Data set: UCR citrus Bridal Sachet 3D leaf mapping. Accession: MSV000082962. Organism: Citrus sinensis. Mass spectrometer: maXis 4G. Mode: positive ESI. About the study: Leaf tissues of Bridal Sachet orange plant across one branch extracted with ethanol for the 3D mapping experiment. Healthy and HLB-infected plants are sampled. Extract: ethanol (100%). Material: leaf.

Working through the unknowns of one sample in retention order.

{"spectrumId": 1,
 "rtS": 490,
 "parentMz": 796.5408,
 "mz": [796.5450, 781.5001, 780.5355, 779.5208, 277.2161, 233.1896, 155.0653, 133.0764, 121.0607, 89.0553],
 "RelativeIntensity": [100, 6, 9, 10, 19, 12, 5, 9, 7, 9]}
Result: Ion formula probably C40H78NO14+. This scan alone may not settle the call.

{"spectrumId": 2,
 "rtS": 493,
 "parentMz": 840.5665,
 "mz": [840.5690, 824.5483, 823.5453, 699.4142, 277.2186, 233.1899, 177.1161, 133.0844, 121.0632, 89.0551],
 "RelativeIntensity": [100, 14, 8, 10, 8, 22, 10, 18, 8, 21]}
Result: Ion formula probably C42H82NO15+.
Chance of each structure for C42H78O15 [M+NH4]+: CCCCCCCCc1ccc(OCCOCCOCCOCCOCCOCCOCCOCCOCCOCCOCCOCCOCCOCCO)cc1, p=0.14 | Triton X-100.14, CC(C)(C)CC(C)(C)c1ccc(OCCOCCOCCOCCOCCOCCOCCOCCOCCOCCOCCOCCOCCOCCO)cc1, p=0.09 | none of these, p=0.77
Peaks: 121.0632 = C8H9O+ | 133.0844 = C6H13O3+ | 233.1899 = C16H25O+ | 699.4142 = C33H63O15+ loss of C9H19N | 823.5453 = C42H79O15+ loss of NH3 | 840.5690 = precursor

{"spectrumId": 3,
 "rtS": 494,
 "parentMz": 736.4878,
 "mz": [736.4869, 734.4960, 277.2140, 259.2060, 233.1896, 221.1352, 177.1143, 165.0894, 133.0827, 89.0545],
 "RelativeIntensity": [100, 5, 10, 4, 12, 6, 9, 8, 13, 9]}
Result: Formula candidates: C43H66N3O7+ 0.13. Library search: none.

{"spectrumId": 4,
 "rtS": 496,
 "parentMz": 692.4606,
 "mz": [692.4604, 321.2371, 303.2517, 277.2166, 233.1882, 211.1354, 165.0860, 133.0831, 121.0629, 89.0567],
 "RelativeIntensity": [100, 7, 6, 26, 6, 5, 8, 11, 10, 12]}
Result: Ion formula probably C36H67O12+. The selected precursor is its M+1 isotope peak.

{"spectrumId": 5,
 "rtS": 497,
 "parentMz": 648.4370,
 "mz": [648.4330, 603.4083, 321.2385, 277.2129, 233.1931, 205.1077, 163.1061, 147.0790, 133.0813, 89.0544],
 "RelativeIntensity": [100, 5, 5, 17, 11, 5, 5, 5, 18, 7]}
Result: Ion formula probably C34H63O11+. The selected precursor is its M+1 isotope peak.

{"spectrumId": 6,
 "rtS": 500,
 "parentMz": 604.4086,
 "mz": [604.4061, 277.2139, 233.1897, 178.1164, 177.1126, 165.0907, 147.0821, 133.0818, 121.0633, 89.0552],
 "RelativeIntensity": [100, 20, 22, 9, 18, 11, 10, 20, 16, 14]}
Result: Ion formula probably C31H58NO10+. The call may need more than this one scan.

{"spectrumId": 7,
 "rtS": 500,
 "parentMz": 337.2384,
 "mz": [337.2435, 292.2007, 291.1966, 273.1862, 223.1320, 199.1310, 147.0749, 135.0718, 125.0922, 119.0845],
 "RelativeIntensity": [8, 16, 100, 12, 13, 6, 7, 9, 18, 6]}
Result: A weak lead: FA 18:4;O2 ethyl ester, C20H32O4, [M+H]+.
Peaks: 119.0845 = C9H11+ | 199.1310 = C11H19O3+ loss of C9H14O | 223.1320 = C13H19O3+ loss of C7H14O | 273.1862 = C18H25O2+ loss of C2H8O2 | 291.1966 = C18H27O3+ loss of C2H6O

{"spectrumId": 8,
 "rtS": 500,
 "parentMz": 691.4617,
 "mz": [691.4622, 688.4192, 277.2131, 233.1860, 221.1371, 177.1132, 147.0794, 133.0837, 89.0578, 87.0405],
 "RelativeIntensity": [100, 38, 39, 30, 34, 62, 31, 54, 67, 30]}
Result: Ion formula probably C36H67O12+.

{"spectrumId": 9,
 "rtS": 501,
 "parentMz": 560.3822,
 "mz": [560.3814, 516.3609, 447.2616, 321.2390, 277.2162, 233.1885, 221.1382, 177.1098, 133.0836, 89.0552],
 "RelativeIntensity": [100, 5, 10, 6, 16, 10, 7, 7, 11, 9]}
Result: Ion formula probably C29H54NO9+. This scan alone may not settle the call.
Peaks: 177.1098 = C8H17O4+ | 221.1382 = C10H21O5+ | 233.1885 = C16H25O+ | 277.2162 = C18H29O2+ | 321.2390 = C20H33O3+ | 560.3814 = precursor

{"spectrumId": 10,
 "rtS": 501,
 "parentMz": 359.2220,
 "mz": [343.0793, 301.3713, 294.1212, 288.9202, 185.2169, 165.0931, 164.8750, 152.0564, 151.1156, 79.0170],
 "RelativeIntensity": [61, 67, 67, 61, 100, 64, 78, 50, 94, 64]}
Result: Ion formula probably C20H32NaO4+. This scan alone may not settle the call. Much of the strong signal is not assigned to this ion.

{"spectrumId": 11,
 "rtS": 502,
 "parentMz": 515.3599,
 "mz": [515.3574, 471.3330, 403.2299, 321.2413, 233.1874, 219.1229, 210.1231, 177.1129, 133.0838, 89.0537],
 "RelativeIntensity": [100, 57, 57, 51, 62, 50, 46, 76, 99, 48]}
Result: Ion formula probably C28H51O8+. This scan alone may not settle the call. Much of the strong signal is not assigned to this ion.

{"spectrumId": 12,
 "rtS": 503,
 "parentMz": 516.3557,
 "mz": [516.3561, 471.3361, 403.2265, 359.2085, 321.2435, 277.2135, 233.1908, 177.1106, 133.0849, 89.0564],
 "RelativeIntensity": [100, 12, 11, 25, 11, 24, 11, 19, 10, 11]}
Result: Ion formula probably C28H51O8+. The selected precursor is its M+1 isotope peak.

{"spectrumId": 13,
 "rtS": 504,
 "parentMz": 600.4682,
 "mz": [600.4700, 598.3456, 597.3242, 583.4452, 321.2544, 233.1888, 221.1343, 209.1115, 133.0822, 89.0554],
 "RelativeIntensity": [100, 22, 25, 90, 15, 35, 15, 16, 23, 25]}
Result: Composition C30H66NO10+; not identified further. This scan alone may not settle the call.

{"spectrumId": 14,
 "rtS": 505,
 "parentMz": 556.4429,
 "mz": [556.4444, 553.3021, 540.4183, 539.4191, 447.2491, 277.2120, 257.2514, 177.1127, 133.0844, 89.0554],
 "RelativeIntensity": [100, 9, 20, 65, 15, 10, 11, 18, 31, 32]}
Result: Ion formula probably C28H62NO9+. This scan alone may not settle the call.

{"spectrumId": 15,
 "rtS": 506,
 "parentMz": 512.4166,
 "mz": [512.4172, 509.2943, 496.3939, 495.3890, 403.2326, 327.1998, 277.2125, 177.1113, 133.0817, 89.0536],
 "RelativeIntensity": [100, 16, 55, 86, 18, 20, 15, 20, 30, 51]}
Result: Composition C26H58NO8+; not identified further. This scan alone may not settle the call.

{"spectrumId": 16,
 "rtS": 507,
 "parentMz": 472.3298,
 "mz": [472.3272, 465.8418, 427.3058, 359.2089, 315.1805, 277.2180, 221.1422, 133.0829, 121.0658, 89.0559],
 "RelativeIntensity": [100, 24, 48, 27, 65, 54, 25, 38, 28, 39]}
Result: Ion formula probably C26H47O7+. The selected precursor is its M+1 isotope peak.

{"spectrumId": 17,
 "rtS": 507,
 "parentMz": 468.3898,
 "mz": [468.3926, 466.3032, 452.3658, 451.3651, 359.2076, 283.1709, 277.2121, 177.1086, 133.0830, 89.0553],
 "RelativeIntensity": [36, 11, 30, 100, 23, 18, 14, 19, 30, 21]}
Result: Ion formula probably C24H54NO7+. This scan alone may not settle the call. Much of the strong signal is not assigned to this ion.

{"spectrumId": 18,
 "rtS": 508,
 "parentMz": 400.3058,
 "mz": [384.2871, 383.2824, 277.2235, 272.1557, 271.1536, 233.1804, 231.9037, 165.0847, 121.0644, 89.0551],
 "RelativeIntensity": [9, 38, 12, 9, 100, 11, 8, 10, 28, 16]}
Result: Ion formula probably C22H42NO5+.
Chance of each structure for C22H38O5 [M+NH4]+: misoprostol, CCCCC(C)(O)CC=CC1C(O)CC(=O)C1CCCCCCC(=O)OC, p=0.10 | none of these, p=0.90
Peaks: 121.0644 = C8H9O+ | 271.1536 = C14H23O5+ loss of C8H19N

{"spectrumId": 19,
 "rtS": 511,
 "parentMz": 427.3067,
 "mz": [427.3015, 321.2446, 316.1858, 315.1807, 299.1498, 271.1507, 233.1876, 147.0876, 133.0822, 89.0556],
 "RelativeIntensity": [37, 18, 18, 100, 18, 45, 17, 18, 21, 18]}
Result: Ion formula probably C24H43O6+. This ion alone may not settle the call.

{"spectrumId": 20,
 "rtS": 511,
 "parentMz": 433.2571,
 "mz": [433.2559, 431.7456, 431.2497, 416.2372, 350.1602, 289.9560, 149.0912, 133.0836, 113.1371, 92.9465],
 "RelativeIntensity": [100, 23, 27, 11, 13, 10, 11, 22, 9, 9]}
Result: Composition C23H38NaO6+; not identified further. This ion alone may not settle the call. Much of the strong signal is not assigned to this ion.

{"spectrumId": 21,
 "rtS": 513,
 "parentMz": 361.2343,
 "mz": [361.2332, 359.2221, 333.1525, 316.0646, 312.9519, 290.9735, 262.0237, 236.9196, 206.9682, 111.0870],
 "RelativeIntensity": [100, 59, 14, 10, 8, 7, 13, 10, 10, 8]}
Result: Ion formula probably C20H34NaO4+. This scan alone may not settle the call.

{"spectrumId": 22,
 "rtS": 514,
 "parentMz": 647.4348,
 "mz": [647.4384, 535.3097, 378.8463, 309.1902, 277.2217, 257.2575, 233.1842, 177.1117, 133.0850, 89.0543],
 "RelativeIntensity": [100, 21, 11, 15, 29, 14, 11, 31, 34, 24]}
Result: Ion formula probably C34H63O11+. This scan alone may not settle the call.

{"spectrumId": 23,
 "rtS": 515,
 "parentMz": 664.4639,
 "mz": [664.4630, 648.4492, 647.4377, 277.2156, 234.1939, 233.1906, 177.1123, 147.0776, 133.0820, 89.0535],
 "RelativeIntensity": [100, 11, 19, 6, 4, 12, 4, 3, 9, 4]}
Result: [M+NH4]+ of C34H62O11; best candidate, uncertain: Oxtoxynol-10, CC(C)(C)CC(C)(C)c1ccc(OCCOCCOCCOCCOCCOCCOCCOCCOCCOCCO)cc1. Class: Benzene and substituted derivatives.
Chance of each structure for C34H62O11 [M+NH4]+: Oxtoxynol-10, CC(C)(C)CC(C)(C)c1ccc(OCCOCCOCCOCCOCCOCCOCCOCCOCCOCCO)cc1, p=0.57 | CCCCCCCCc1ccc(OCCOCCOCCOCCOCCOCCOCCOCCOCCOCCO)cc1, p=0.10 | CCCCCC(C)(C)c1ccc(OCCOCCOCCOCCOCCOCCOCCOCCOCCOCCO)cc1, p=0.04 | none of these, p=0.29
Peaks: 177.1123 = C8H17O4+ | 233.1906 = C16H25O+ | 277.2156 = C18H29O2+ | 647.4377 = C34H63O11+ loss of NH3 | 664.4630 = precursor

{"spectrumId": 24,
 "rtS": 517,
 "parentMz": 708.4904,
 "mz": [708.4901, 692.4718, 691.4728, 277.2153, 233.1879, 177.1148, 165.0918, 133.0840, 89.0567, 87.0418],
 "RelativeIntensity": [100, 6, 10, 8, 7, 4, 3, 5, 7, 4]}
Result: Composition C36H70NO12+; not identified further. This scan alone may not settle the call.
Peaks: 133.0840 = C6H13O3+ | 165.0918 = C10H13O2+ | 233.1879 = C16H25O+ | 277.2153 = C18H29O2+ | 708.4901 = precursor

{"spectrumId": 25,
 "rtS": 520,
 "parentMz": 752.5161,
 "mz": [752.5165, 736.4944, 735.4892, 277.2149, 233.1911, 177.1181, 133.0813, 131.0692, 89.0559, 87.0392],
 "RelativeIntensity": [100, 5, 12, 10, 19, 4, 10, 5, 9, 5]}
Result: Ion formula probably C38H74NO13+.
Peaks: 131.0692 = C6H11O3+ | 233.1911 = C16H25O+ | 277.2149 = C18H29O2+ | 735.4892 = C38H71O13+ loss of NH3 | 752.5165 = precursor

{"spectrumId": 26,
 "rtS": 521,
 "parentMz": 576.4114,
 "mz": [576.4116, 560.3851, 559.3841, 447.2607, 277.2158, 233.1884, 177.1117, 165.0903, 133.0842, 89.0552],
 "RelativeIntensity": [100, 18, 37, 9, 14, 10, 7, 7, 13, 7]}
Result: Likely Anapoe-X-114, CC(C)(C)CC(C)(C)c1ccc(OCCOCCOCCOCCOCCOCCOCCOCCO)cc1 (C30H54O9, [M+NH4]+). Class: Benzene and substituted derivatives.
Chance of each structure for C30H54O9 [M+NH4]+: Anapoe-X-114, CC(C)(C)CC(C)(C)c1ccc(OCCOCCOCCOCCOCCOCCOCCOCCO)cc1, p=0.73 | CCCCCCCCc1ccc(OCCOCCOCCOCCOCCOCCOCCOCCO)cc1, p=0.04 | none of these, p=0.23
Peaks: 133.0842 = C6H13O3+ (*CCOCCOCCO) | 165.0903 = C10H13O2+ | 177.1117 = C8H17O4+ (*CCOCCOCCOCCO) | 233.1884 = C16H25O+ (*CCOc1ccc(C(C)(C)CC(C)(C)C)cc1) | 277.2158 = C18H29O2+ (*CCOCCOc1ccc(C(C)(C)CC(C)(C)C)cc1) | 447.2607 = C22H39O9+ (*c1ccc(OCCOCCOCCOCCOCCOCCOCCOCCO)cc1) | 559.3841 = C30H55O9+ loss of NH3 | 576.4116 = precursor

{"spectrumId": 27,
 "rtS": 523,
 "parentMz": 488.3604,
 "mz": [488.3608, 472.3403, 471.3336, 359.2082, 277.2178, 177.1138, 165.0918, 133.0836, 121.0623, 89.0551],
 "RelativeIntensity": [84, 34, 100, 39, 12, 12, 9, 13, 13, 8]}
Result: Likely CC(C)(C)CC(C)(C)c1ccc(OCCOCCOCCOCCOCCOCCO)cc1 (C26H46O7, [M+NH4]+). Class: Benzene and substituted derivatives.
Chance of each structure for C26H46O7 [M+NH4]+: CC(C)(C)CC(C)(C)c1ccc(OCCOCCOCCOCCOCCOCCO)cc1, p=0.74 | none of these, p=0.26
Peaks: 165.0918 = C10H13O2+ | 359.2082 = C18H31O7+ (*c1ccc(OCCOCCOCCOCCOCCOCCO)cc1) | 471.3336 = C26H47O7+ loss of NH3 | 488.3608 = precursor

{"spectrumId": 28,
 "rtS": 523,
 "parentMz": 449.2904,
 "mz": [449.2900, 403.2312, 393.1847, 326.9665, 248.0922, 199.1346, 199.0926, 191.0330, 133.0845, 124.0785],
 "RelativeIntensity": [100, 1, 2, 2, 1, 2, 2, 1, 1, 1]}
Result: Ion formula probably C24H42NaO6+. This ion alone may not settle the call.

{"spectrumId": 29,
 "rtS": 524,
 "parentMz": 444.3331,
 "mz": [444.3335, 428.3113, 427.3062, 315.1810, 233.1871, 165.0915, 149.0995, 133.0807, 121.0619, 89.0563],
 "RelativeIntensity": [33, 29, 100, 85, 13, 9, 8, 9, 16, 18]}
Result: Likely CC(C)(C)CC(C)(C)c1ccc(OCCOCCOCCOCCOCCO)cc1 (C24H42O6, [M+NH4]+). This scan alone may not settle the call.
Chance of each structure for C24H42O6 [M+NH4]+: CC(C)(C)CC(C)(C)c1ccc(OCCOCCOCCOCCOCCO)cc1, p=0.72 | none of these, p=0.28
Peaks: 165.0915 = C10H13O2+ | 233.1871 = C16H25O+ (*CCOc1ccc(C(C)(C)CC(C)(C)C)cc1) | 315.1810 = C16H27O6+ (*c1ccc(OCCOCCOCCOCCOCCO)cc1) | 427.3062 = C24H43O6+ loss of NH3 | 444.3335 = precursor

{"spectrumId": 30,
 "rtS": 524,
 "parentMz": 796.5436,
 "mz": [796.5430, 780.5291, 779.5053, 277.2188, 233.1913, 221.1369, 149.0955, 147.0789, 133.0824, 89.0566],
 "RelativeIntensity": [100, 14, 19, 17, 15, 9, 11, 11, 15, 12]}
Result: Ion formula probably C40H78NO14+. This scan alone may not settle the call.
Chance of each structure for C40H74O14 [M+NH4]+: CCCCCCCCc1ccc(OCCOCCOCCOCCOCCOCCOCCOCCOCCOCCOCCOCCOCCO)cc1, p=0.10 | Triton X-100.13, CC(C)(C)CC(C)(C)c1ccc(OCCOCCOCCOCCOCCOCCOCCOCCOCCOCCOCCOCCOCCO)cc1, p=0.09 | none of these, p=0.81
Peaks: 147.0789 = C10H11O+ | 149.0955 = C10H13O+ | 221.1369 = C10H21O5+ | 233.1913 = C16H25O+ | 779.5053 = C40H75O14+ loss of NH3 | 796.5430 = precursor

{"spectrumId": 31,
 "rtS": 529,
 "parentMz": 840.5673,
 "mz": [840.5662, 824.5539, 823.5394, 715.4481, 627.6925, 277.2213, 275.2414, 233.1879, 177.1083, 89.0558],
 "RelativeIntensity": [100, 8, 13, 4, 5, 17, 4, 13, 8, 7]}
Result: Ion formula probably C42H82NO15+. The call may need more than this one scan.
Peaks: 233.1879 = C16H25O+ | 715.4481 = C34H67O15+ loss of C8H15N | 823.5394 = C42H79O15+ loss of NH3 | 840.5662 = precursor

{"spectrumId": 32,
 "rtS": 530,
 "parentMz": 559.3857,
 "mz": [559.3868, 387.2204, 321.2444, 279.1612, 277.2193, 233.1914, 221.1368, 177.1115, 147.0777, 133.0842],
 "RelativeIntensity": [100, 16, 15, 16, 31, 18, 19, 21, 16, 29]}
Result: Ion formula probably C30H55O9+. This ion alone may not settle the call.

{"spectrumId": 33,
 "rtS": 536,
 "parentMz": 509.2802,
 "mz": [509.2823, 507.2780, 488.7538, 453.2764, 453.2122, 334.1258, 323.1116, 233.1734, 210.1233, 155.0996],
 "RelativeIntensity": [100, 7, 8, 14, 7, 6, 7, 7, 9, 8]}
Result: Ion formula probably C29H43NaO4P+. This ion alone may not settle the call.

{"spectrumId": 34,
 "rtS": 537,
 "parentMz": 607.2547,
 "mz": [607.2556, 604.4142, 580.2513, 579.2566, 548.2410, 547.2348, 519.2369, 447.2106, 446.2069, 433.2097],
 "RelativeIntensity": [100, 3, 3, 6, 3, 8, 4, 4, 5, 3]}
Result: Ion formula probably C35H35N4O6+. This scan alone may not settle the call.
Peaks: 447.2106 = C28H31O5+ loss of C7H4N4O | 519.2369 = C32H31N4O3+ loss of C3H4O3 | 547.2348 = C33H31N4O4+ loss of C2H4O2 | 579.2566 = C34H35N4O5+ loss of CO | 607.2556 = precursor
